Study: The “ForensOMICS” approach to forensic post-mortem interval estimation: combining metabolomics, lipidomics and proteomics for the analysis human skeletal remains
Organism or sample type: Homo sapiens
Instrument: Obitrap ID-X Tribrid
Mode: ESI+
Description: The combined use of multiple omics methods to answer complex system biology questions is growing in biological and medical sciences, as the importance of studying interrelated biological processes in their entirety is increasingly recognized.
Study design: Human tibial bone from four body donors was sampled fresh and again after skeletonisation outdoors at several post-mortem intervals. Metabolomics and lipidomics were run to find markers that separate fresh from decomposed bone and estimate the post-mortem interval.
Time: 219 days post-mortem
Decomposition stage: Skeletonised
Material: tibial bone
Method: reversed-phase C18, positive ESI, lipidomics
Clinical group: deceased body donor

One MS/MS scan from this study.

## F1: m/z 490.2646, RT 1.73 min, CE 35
136.0389 999 C7H6NO2+
130.0647 365 C9H8N+
208.0968 41 C11H14NO3+
Result: Ion formula probably C24H36N5O6+. This scan alone may not settle the call. Confidence 0.73.
